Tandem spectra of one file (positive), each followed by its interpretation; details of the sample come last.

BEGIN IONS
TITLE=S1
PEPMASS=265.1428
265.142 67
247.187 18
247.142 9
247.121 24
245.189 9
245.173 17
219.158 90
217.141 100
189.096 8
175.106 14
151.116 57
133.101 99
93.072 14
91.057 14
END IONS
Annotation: Ion formula C15H21O4+; adduct and structure open. A better scan would help confirm this. Some main peaks are unassigned, so the spectrum may be mixed. tR 16.8 min.

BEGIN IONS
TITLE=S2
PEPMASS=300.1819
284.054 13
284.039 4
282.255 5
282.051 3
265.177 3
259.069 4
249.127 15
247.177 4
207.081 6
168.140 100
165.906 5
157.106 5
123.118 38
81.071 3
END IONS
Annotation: Ion formula probably C15H26NO5+. A better scan would help confirm this. tR 16.9 min.
Fragment ions: 123.118 C9H15+ | 168.140 C10H18NO+

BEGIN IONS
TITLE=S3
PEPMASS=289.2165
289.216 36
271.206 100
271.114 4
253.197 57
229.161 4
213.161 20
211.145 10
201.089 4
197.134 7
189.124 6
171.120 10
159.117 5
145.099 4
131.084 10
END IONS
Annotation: Ion formula probably C19H29O2+. Another ion of the same compound would help confirm this. tR 16.9 min.
Fragment ions: 131.084 C10H11+ | 159.117 C12H15+ | 253.197 C19H25+ (loss of 2 H2O) | 271.206 C19H27O+ (loss of H2O) | 289.216 C19H29O2+ (precursor)

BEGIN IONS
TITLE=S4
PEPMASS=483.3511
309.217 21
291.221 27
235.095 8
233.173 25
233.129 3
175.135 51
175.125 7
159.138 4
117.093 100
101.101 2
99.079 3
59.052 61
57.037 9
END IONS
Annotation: Ion formula probably C24H51O9+. A better scan would help confirm this. tR 17.0 min.

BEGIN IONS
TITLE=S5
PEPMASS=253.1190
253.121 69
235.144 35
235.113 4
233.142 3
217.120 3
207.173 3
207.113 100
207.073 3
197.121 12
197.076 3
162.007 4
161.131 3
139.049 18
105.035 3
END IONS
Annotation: Ion C12H17N2O4+, likely [M+H]+ of C12H16N2O4; structure open. Likely class: Carboxylic acids and derivatives. tR 17.2 min.
Fragment ions: 139.049 C6H7N2O2+ | 207.113 C11H15N2O2+ (loss of CH2O2) | 253.121 C12H17N2O4+ (precursor)

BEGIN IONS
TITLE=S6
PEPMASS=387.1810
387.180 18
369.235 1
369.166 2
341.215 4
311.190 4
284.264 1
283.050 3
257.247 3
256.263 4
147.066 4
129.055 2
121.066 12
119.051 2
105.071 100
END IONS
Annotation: Ion C22H27O6+, likely [M+H]+ of C22H26O6; structure open. tR 17.8 min.
Structure candidates for C22H26O6 [M+H]+, most likely first: Cc1ccc(C2OC3COC(c4ccc(C)cc4)OC3C(C(O)CO)O2)cc1 51% | Cc1ccc(C2OCC(C3OC(c4ccc(C)cc4)OC3C(O)CO)O2)cc1 5% | Cc1ccc(C2OCC(C(O)C(O)C3COC(c4ccc(C)cc4)O3)O2)cc1 4% | something else 40%
Fragment ions: 105.071 C8H9+ | 121.066 C8H9O+ | 387.180 C22H27O6+ (precursor)

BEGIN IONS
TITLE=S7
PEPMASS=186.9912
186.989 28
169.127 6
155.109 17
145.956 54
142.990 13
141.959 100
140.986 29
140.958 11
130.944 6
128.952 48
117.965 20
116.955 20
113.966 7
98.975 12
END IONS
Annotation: Likely inorganic or metal-containing ion. tR 18.0 min.

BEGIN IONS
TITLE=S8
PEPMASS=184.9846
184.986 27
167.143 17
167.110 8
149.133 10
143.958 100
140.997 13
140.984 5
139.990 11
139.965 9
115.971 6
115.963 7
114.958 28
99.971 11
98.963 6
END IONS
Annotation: Likely inorganic or metal-containing ion. tR 18.1 min.

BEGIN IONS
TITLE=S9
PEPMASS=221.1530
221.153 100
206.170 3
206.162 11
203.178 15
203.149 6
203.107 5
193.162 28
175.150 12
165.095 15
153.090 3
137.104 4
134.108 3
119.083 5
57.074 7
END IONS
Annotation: Ion formula probably C14H21O2+. A better scan would help confirm this. tR 18.1 min.

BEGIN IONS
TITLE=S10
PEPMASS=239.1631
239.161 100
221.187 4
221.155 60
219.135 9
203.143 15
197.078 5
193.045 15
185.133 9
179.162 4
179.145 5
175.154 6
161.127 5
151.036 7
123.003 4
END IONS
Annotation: Ion formula C12H24NaO3+; adduct and structure open. Another ion of the same compound would help confirm this. tR 18.1 min.

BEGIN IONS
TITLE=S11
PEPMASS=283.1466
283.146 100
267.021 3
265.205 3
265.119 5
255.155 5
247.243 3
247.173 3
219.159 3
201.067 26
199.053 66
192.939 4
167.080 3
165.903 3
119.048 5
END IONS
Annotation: Ranked ion formulas (unconfirmed): C17H19N2O2+, score 0.28. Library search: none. tR 18.1 min.

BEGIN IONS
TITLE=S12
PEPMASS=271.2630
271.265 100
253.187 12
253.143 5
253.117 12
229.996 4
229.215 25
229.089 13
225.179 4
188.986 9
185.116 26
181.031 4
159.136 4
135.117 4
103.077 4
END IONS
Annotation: Ion formula probably C17H35O2+. A better scan would help confirm this. tR 18.2 min.

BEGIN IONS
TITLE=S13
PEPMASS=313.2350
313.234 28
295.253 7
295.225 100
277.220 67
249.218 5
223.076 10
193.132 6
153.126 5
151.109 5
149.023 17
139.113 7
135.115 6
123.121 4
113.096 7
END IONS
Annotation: Ion formula probably C18H33O4+. A better scan would help confirm this. tR 18.2 min.
Fragment ions: 113.096 C7H13O+ | 139.113 C9H15O+ | 295.225 C18H31O3+ (loss of H2O)

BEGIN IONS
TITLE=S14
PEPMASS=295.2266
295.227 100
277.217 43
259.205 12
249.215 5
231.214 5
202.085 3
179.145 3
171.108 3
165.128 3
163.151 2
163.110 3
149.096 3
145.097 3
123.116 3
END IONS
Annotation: Ion C18H31O3+, likely [M+H]+ of C18H30O3; structure open. tR 18.2 min.
Fragment ions: 123.116 C9H15+ | 149.096 C10H13O+ | 165.128 C11H17O+ | 179.145 C12H19O+ | 259.205 C18H27O+ (loss of 2 H2O) | 277.217 C18H29O2+ (loss of H2O) | 295.227 C18H31O3+ (precursor)

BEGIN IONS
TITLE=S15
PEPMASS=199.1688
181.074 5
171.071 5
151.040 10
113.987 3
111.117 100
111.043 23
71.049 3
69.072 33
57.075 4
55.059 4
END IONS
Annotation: Ranked ion formulas (unconfirmed): C12H23O2+, score 0.60. If C12H23O2+: peaks explained: 111.117 C8H15+, 69.072 C5H9+. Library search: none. tR 18.2 min.

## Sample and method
Instrument: TripleTOF 5600
This injection: run type: medium control; material: culture medium; treatment: 5.13 M NaCl; method: TripleTOF 5600+ positive, Phenyl-Hexyl nanoLC
Study: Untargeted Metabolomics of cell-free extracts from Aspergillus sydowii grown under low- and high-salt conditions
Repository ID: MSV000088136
